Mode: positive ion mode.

dict(spectrum=1, precMz=1059.5536, mz=[126.0218, 288.1249, 289.1315, 333.2212, 351.2312, 369.2373, 458.2296, 460.2486, 476.2476, 477.2464, 478.2534, 494.2556, 495.2602, 496.2644, 512.2665, 513.2699, 514.2740, 530.2787, 531.2802, 532.2794, 552.2621, 1059.5599], intensity=[4, 16, 4, 5, 7, 3, 5, 6, 26, 8, 10, 93, 29, 12, 100, 31, 14, 79, 24, 8, 3, 4], assignment=["", "", "", "", "", "", "C29H32NO4+", "", "", "", "", "", "", "", "", "", "", "", "", "", "", "C52H87N2O16S2+ (precursor)"])
Annotation: Ion formula probably C52H87N2O16S2+. Another ion of the same compound would help confirm this. Confidence 0.84. tR 217 s.

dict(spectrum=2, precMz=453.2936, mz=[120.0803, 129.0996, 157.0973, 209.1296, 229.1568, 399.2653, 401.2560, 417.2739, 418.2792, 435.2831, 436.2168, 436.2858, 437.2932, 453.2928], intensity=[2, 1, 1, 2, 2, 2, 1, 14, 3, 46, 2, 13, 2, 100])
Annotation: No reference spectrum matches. Formula: undetermined. Neutral losses: H2O to 435.2831, 2 H2O to 417.2739. tR 202 s.

dict(spectrum=3, precMz=439.2701, mz=[105.0719, 119.0874, 121.1026, 135.1212, 145.1022, 159.1144, 185.1293, 187.1505, 195.1204, 247.1688, 303.2115, 315.2317, 321.2193, 322.2247, 339.2291, 340.2371, 341.2433, 349.2184, 357.2400, 367.2250, 368.2314, 385.2337], intensity=[18, 26, 18, 17, 22, 24, 31, 22, 19, 20, 30, 20, 79, 18, 100, 27, 20, 43, 30, 88, 24, 46], assignment=["", "", "C9H13+", "", "C11H13+", "", "", "", "C8H19O5+", "C16H23O2+", "C23H27+", "C21H31O2+", "C23H29O+", "", "C23H31O2+", "", "C23H33O2+", "", "C23H33O3+", "C24H31O3+", "", "C24H33O4+"])
Annotation: Ion formula probably C24H39O7+. Confidence 0.53. tR 350 s.

dict(spectrum=4, precMz=437.2530, mz=[145.1031, 147.1145, 157.1038, 173.1322, 183.1180, 185.1289, 195.1181, 199.1496, 209.1311, 211.1487, 213.1240, 309.2217, 319.1999, 321.2247, 327.2282, 337.2153, 338.2188, 339.2302, 355.2311, 365.2115, 373.2355, 383.2245], intensity=[41, 25, 29, 34, 35, 29, 27, 31, 54, 28, 26, 27, 34, 43, 50, 100, 26, 31, 45, 29, 24, 28], assignment=["", "", "", "C13H17+", "C14H15+", "", "C15H15+", "C15H19+", "C16H17+", "C16H19+", "", "C22H29O+", "", "C16H33O6+", "C22H31O2+", "C23H29O2+", "", "C23H31O2+", "", "C24H29O3+", "C23H33O4+", "C24H31O4+"])
Annotation: Ion formula probably C24H37O7+. Confidence 0.64. tR 274 s.

dict(spectrum=5, precMz=597.3989, mz=[107.0863, 127.1116, 135.1161, 141.0203, 147.1188, 149.1315, 163.1486, 175.1461, 177.1624, 187.1482, 189.1624, 201.1648, 203.1749, 215.1784, 243.2102, 255.2108, 337.2665, 365.3196, 367.3353, 383.3288, 384.3344, 385.3394], intensity=[14, 13, 15, 28, 14, 14, 16, 19, 15, 15, 22, 28, 27, 43, 17, 25, 30, 18, 53, 100, 24, 36], assignment=["C8H11+", "C8H15O+", "C10H15+", "", "", "C11H17+", "C12H19+", "C13H19+", "C13H21+", "C14H19+", "C14H21+", "C15H21+", "", "C16H23+", "C18H27+", "C19H27+", "", "", "C27H43+", "C27H43O+", "", ""])
Annotation: Ion formula probably C33H57O9+. This scan alone may not settle the call. Confidence 0.82. tR 350 s.

dict(spectrum=6, precMz=295.1628, mz=[95.0871, 98.9812, 105.0728, 107.0860, 109.0974, 111.1164, 119.0475, 120.0801, 124.0804, 135.1151, 136.0740, 137.0804, 138.0794, 163.1489, 175.1152, 204.1257, 212.0292, 213.0942, 230.1316, 271.0865, 275.1366, 277.1606], intensity=[8, 4, 4, 6, 5, 4, 18, 5, 4, 5, 100, 10, 4, 9, 5, 4, 4, 5, 5, 4, 7, 4], assignment=["C7H11+", "", "", "C8H11+", "", "", "C8H7O+", "C8H10N+", "", "C10H15+", "C8H10NO+", "C5H13O4+", "", "C12H19+", "", "", "", "", "", "", "", ""])
Annotation: Tentatively H-Tyr-Leu-OH, CC(C)CC(NC(=O)C(N)Cc1ccc(O)cc1)C(=O)O or a related isomer (C15H22N2O4, [M+H]+). Likely class: Carboxylic acids and derivatives. Confidence 0.56. tR 152 s.
Chance of each structure for C15H22N2O4 [M+H]+: H-Tyr-Leu-OH, CC(C)CC(NC(=O)C(N)Cc1ccc(O)cc1)C(=O)O (0.06) | H-Tyr-Ile-OH, CCC(C)C(NC(=O)C(N)Cc1ccc(O)cc1)C(=O)O (0.05) | something else (0.89)

dict(spectrum=7, precMz=439.2703, mz=[121.1018, 147.1166, 159.1154, 161.1349, 173.1308, 183.1140, 185.1316, 187.1466, 197.1312, 211.1496, 221.1543, 233.1520, 303.2052, 321.2171, 322.2234, 339.2296, 340.2316, 349.2121, 357.2354, 367.2255, 375.2490, 385.2354], intensity=[19, 18, 26, 21, 20, 18, 24, 16, 20, 18, 17, 19, 36, 76, 19, 100, 22, 22, 19, 52, 20, 33], assignment=["C9H13+", "C11H15+", "C12H15+", "", "C13H17+", "", "C14H17+", "C14H19+", "C15H17+", "C16H19+", "C14H21O2+", "C15H21O2+", "", "C23H29O+", "", "C23H31O2+", "", "C24H29O2+", "", "C24H31O3+", "C23H35O4+", "C24H33O4+"])
Annotation: Ion formula probably C24H39O7+. Confidence 0.53. tR 334 s.

dict(spectrum=8, precMz=405.2622, mz=[145.1018, 157.0987, 159.1188, 169.1015, 171.1155, 183.1178, 185.1296, 197.1365, 205.1259, 207.1400, 209.1328, 211.1424, 213.1659, 223.1493, 225.1277, 227.1456, 235.1428, 245.1505, 333.2212, 351.2291, 369.2426, 387.2419], intensity=[35, 30, 57, 40, 29, 36, 81, 34, 38, 35, 48, 42, 29, 29, 35, 54, 36, 40, 48, 100, 69, 54], assignment=["C11H13+", "", "", "C13H13+", "C13H15+", "C14H15+", "", "", "", "C13H19O2+", "C16H17+", "", "C16H21+", "", "", "", "", "C16H21O2+", "C24H29O+", "C24H31O2+", "C24H33O3+", ""])
Annotation: C24H37O5+; most likely C24H36O5 as [M+H]+. No structure assigned. Likely class: Steroids and steroid derivatives. Confidence 0.72. tR 230 s.

dict(spectrum=9, precMz=544.2568, mz=[126.0211, 161.0982, 208.0632, 229.1210, 229.1525, 305.1840, 319.2040, 320.2055, 321.2170, 331.2068, 337.2144, 338.2153, 347.2013, 349.2136, 351.2282, 365.2090, 367.2264, 472.2154, 490.2267, 491.2293, 492.2403, 541.3367], intensity=[100, 32, 39, 27, 29, 31, 74, 28, 48, 30, 85, 32, 86, 95, 29, 63, 75, 46, 60, 26, 48, 55], assignment=["C2H8NO3S+", "C8H17OS+", "C7H14NO4S+", "C15H17O2+", "", "", "C23H27O+", "", "C23H29O+", "", "C23H29O2+", "", "", "C24H29O2+", "C24H31O2+", "C24H29O3+", "", "C26H34NO5S+", "C26H36NO6S+", "", "", ""])
Annotation: Ion formula probably C26H42NO9S+. Confidence 0.53. tR 208 s.

dict(spectrum=10, precMz=277.1179, mz=[103.0549, 107.0533, 108.0434, 120.0806, 123.0445, 124.0848, 131.0410, 147.1116, 149.0219, 150.0636, 155.9898, 156.0156, 158.0892, 166.0898, 167.0338, 186.0367, 186.0915, 190.0431, 204.0159, 204.0443, 213.1082, 217.1001], intensity=[14, 9, 37, 100, 9, 55, 9, 23, 89, 12, 12, 30, 13, 20, 9, 22, 17, 10, 19, 82, 18, 9], assignment=["C8H7+", "", "C6H6NO+", "C8H10N+", "C7H7O2+", "", "", "", "C8H5O3+", "", "", "", "", "", "C8H7O4+", "", "C12H12NO+", "", "", "", "", ""])
Annotation: C14H17N2O4+; most likely C14H16N2O4 as [M+H]+. No structure assigned. Likely class: Carboxylic acids and derivatives. This scan alone may not settle the call. Confidence 0.79. tR 169 s.

dict(spectrum=11, precMz=325.1754, mz=[122.0593, 124.0757, 129.1033, 130.0857, 136.0734, 137.0736, 138.0862, 152.0649, 153.0709, 163.0900, 164.0331, 164.0698, 165.0755, 168.0538, 169.0665, 181.0945, 182.0829, 215.0223, 228.0983, 229.1029, 233.0357, 251.0426], intensity=[4, 4, 6, 3, 46, 4, 3, 8, 14, 9, 3, 100, 7, 4, 3, 10, 8, 6, 4, 8, 19, 10], assignment=["C7H8NO+", "", "C6H13N2O+", "", "", "", "", "", "C12H9+", "", "", "C9H10NO2+", "", "", "", "", "C9H12NO3+", "", "", "", "", ""])
Annotation: Ion formula probably C16H25N2O5+. The call may need more than this one scan. Confidence 0.68. tR 186 s.

dict(spectrum=12, precMz=895.5906, mz=[245.1524, 335.2305, 337.2512, 353.2447, 354.2528, 355.2606, 356.2645, 357.2692, 371.2568, 373.2715, 374.2742, 375.2663, 385.2357, 403.2467, 413.3044, 431.3144, 461.2513, 487.3035], intensity=[4, 2, 5, 7, 2, 100, 24, 3, 5, 35, 9, 2, 5, 6, 3, 3, 5, 2], assignment=["C16H21O2+", "", "", "", "", "", "", "", "", "", "", "", "", "", "", "", "", ""])
Annotation: Ion formula probably C52H83N2O10+. Another ion of the same compound would help confirm this. Confidence 0.72. tR 303 s.

dict(spectrum=13, precMz=895.5931, mz=[233.1518, 245.1533, 253.1587, 271.1676, 272.1729, 317.2237, 335.2351, 336.2381, 353.2454, 354.2491, 355.2589, 371.2561, 372.2578, 373.2694, 389.2667, 390.2709, 407.2874, 425.3020, 443.3094, 471.3080, 487.2996, 489.3138], intensity=[4, 12, 5, 18, 4, 6, 32, 8, 100, 25, 19, 49, 11, 8, 36, 10, 4, 10, 4, 8, 7, 8], assignment=["", "C16H21O2+", "C18H21O+", "", "", "", "", "", "", "", "", "", "", "", "", "", "C23H39N2O4+", "", "", "", "", ""])
Annotation: Ion formula probably C52H83N2O10+. This scan alone may not settle the call. Confidence 0.80. tR 286 s.
Chance of each structure for C26H41NO5 [2M+H]+: 7-oxo-glycolithocholate, CC(CCC(=O)NCC(=O)O)C1CCC2C3C(=O)CC4CC(O)CCC4(C)C3CCC12C (0.14) | something else (0.86)

dict(spectrum=14, precMz=279.1673, mz=[98.0534, 103.0571, 108.0406, 120.0808, 121.0266, 121.0723, 121.0861, 124.0865, 128.0374, 129.1020, 135.0813, 136.0755, 149.0212, 159.0982, 167.0320, 185.0464, 191.0375, 202.1310, 209.0874, 219.0550, 244.1705, 254.1562], intensity=[5, 12, 5, 100, 6, 7, 6, 7, 4, 13, 4, 10, 44, 5, 6, 5, 5, 4, 5, 6, 6, 5], assignment=["", "", "", "C8H10N+", "C7H5O2+", "", "", "", "", "C6H13N2O+", "C9H11O+", "C8H10NO+", "C8H5O3+", "", "", "", "", "", "", "", "", ""])
Annotation: Ion formula probably C15H23N2O3+. Likely class: Carboxylic acids and derivatives. Confidence 0.55. tR 183 s.

dict(spectrum=15, precMz=421.2575, mz=[145.1020, 159.1179, 173.1330, 183.1169, 185.1303, 195.1149, 197.1328, 199.1473, 209.1316, 211.1460, 227.1482, 303.2101, 305.2238, 321.2222, 323.2383, 339.2303, 340.2298, 349.2106, 351.2313, 367.2258, 369.2404, 385.2361], intensity=[30, 33, 27, 34, 29, 35, 51, 36, 33, 38, 27, 28, 27, 83, 28, 100, 27, 32, 47, 74, 28, 54], assignment=["C11H13+", "C12H15+", "C13H17+", "C14H15+", "C14H17+", "C15H15+", "C15H17+", "C15H19+", "C16H17+", "C16H19+", "", "C23H27+", "C23H29+", "C23H29O+", "C23H31O+", "C23H31O2+", "", "", "", "C24H31O3+", "", "C24H33O4+"])
Annotation: C24H37O6+; most likely C24H36O6 as [M+H]+. No structure assigned. Likely class: Steroids and steroid derivatives. Confidence 0.79. tR 309 s.

dict(spectrum=16, precMz=321.1440, mz=[184.0765, 197.0809, 200.0964, 210.0853, 212.1057, 214.0791, 214.1164, 215.0818, 228.0894, 229.1024, 229.1321, 230.1014, 240.0913, 242.1081, 243.1108, 255.1074, 256.0982, 257.1281, 258.1149, 259.1180, 285.1196, 286.1279], intensity=[10, 12, 17, 11, 36, 21, 19, 52, 42, 29, 19, 14, 13, 21, 89, 34, 42, 74, 42, 11, 100, 25], assignment=["C12H10NO+", "C10H13O4+", "", "", "C14H14NO+", "", "", "C12H11N2O2+", "", "", "C14H17N2O+", "C10H16NO5+", "", "", "C14H15N2O2+", "", "C15H14NO3+", "C15H17N2O2+", "C15H16NO3+", "", "C16H17N2O3+", ""])
Annotation: Ion formula probably C16H21N2O5+. Another ion of the same compound would help confirm this. Confidence 0.63. tR 205 s.

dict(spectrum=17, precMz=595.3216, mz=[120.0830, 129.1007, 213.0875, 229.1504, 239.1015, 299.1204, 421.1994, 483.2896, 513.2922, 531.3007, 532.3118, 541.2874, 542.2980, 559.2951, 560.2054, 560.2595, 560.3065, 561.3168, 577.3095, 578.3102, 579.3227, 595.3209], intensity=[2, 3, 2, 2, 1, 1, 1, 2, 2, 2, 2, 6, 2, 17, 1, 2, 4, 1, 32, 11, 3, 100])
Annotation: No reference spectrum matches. Tentative formulas, best first: C37H43N2O5+, score 0.18. Neutral losses: H2O to 577.3095, 3 H2O to 541.2874. tR 199 s.

dict(spectrum=18, precMz=389.2664, mz=[133.0990, 135.1179, 145.0994, 147.1164, 159.1150, 171.1175, 173.1326, 185.1310, 197.1340, 199.1490, 209.1318, 211.1471, 213.1653, 225.1670, 227.1407, 229.1592, 235.1490, 317.2237, 335.2349, 353.2418, 355.2626, 371.2589], intensity=[39, 42, 63, 44, 38, 35, 39, 42, 36, 55, 33, 51, 75, 38, 38, 39, 45, 41, 55, 100, 95, 49], assignment=["", "C10H15+", "C11H13+", "C11H15+", "C12H15+", "C13H15+", "C13H17+", "C14H17+", "C15H17+", "C15H19+", "C16H17+", "C16H19+", "C16H21+", "", "C16H19O+", "C16H21O+", "", "C24H29+", "C24H31O+", "", "", "C24H35O3+"])
Annotation: The ion is C24H37O4+. Likely class: Steroids and steroid derivatives. Confidence 1.00. tR 312 s.

dict(spectrum=19, precMz=862.6423, mz=[184.0697, 337.2546, 353.2498, 367.2325, 367.3330, 369.2706, 370.2827, 371.2563, 385.1960, 385.2401, 385.2717, 386.2321, 387.2874, 388.2928, 389.2657, 403.2427, 405.2999, 438.3220, 440.3344, 441.3088, 443.2838, 445.2904], intensity=[17, 10, 7, 8, 8, 73, 31, 8, 8, 13, 18, 11, 100, 33, 8, 20, 10, 10, 16, 8, 24, 22], assignment=["", "", "", "C17H35O8+", "C27H43+", "", "", "C24H35O3+", "", "", "C25H37O3+", "C23H32NO4+", "C25H39O3+", "", "C24H37O4+", "", "C25H41O4+", "C25H44NO5+", "", "", "C20H43O10+", ""])
Annotation: Ion formula probably C50H88NO10+. Another ion of the same compound would help confirm this. Confidence 0.82. tR 340 s.

dict(spectrum=20, precMz=389.2670, mz=[119.0858, 133.1013, 143.0840, 145.1004, 147.1170, 157.1005, 159.1158, 171.1156, 173.1346, 183.1170, 185.1333, 197.1316, 199.1463, 209.1342, 211.1486, 225.1625, 229.1570, 247.1678, 335.2343, 353.2437, 354.2483, 371.2553], intensity=[30, 36, 32, 47, 27, 43, 58, 31, 28, 35, 37, 33, 29, 27, 88, 32, 42, 36, 57, 100, 27, 32], assignment=["C9H11+", "C10H13+", "C11H11+", "C11H13+", "C11H15+", "C12H13+", "C12H15+", "C13H15+", "", "C14H15+", "C14H17+", "C15H17+", "C15H19+", "C16H17+", "C16H19+", "C17H21+", "C16H21O+", "C16H23O2+", "C24H31O+", "C24H33O2+", "", "C24H35O3+"])
Annotation: Likely CC(CCC(=O)O)C1CCC2C3C(O)C(O)C4CC(O)CCC4(C)C3CC(O)C12C or a close isomer (C24H40O6, [M+H-2H2O]+). Likely class: Steroids and steroid derivatives. Confidence 0.80. tR 235 s.
Chance of each structure: 3beta,7alpha,12alpha-Trihydroxychol-5-en-24-oic Acid, CC(CCC(=O)O)C1CCC2C3C(O)C=C4CC(O)CCC4(C)C3CC(O)C12C as [M+H-H2O]+ (0.11) | CC(CCC(=O)O)C1CCC2C3C(O)C(O)C4CC(O)CCC4(C)C3CC(O)C12C as [M+H-2H2O]+ (0.05) | CC(CCC(=O)O)C1CCC2C3C(=O)C(O)C4CC(O)CCC4(C)C3CCC12C as [M+H-H2O]+ (0.04) | something else (0.80)

dict(spectrum=21, precMz=601.3734, mz=[119.0859, 133.1010, 135.1142, 145.1006, 147.1178, 149.1314, 159.1164, 161.1324, 163.1479, 173.1326, 175.1473, 177.1289, 177.1618, 187.1476, 189.1638, 191.1415, 191.1798, 201.1633, 203.1423, 203.1757, 217.1967, 407.3313], intensity=[28, 32, 22, 19, 47, 23, 26, 34, 23, 44, 47, 20, 38, 42, 100, 28, 22, 27, 36, 27, 21, 33], assignment=["C9H11+", "C10H13+", "", "C11H13+", "C11H15+", "", "C12H15+", "C12H17+", "C12H19+", "C13H17+", "", "C12H17O+", "", "", "C14H21+", "", "C14H23+", "", "", "", "C16H25+", ""])
Annotation: Ion formula probably C32H54N2NaO7+. This scan alone may not settle the call. Confidence 0.67. tR 306 s.
Chance of each structure for C32H54N2O7 [M+Na]+: CC(CCC(=O)NCCCC(=O)NCCCC(=O)O)C1CCC2C3C(O)CC4CC(O)CCC4(C)C3CC(O)C12C (0.11) | CC(=O)NCCCCC(NC(=O)CCC(C)C1CCC2C3C(O)CC4CC(O)CCC4(C)C3CC(O)C12C)C(=O)O (in silico) (0.04) | CCC(C)C(NC(=O)CNC(=O)CCC(C)C1CCC2C3C(O)CC4CC(O)CCC4(C)C3CC(O)C12C)C(=O)O (in silico) (0.03) | something else (0.82)

dict(spectrum=22, precMz=281.1467, mz=[119.0484, 120.0785, 121.0273, 125.0666, 129.0675, 130.0860, 136.0741, 136.1062, 137.0793, 149.0242, 150.0284, 152.1043, 165.0499, 169.1324, 185.0768, 185.1004, 189.1127, 195.1156, 200.0705, 202.0439, 215.1496, 218.0948], intensity=[12, 7, 8, 5, 6, 6, 100, 6, 9, 86, 13, 6, 10, 12, 5, 6, 5, 10, 11, 6, 5, 6], assignment=["C8H7O+", "", "C7H5O2+", "", "C5H9N2O2+", "C6H12NO2+", "C8H10NO+", "", "", "C8H5O3+", "", "", "", "C9H17N2O+", "", "", "C9H17O4+", "", "C12H10NO2+", "", "", ""])
Annotation: Ion formula probably C14H21N2O4+. Confidence 0.53. tR 48 s.

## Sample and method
Source given for the study: animalia
Mass spectrometer: maXis
Preparation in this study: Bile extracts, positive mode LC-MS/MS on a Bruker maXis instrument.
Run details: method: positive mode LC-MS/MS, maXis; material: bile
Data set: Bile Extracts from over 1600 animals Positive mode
Tags: Bile Acids, Animals, Bile Salts
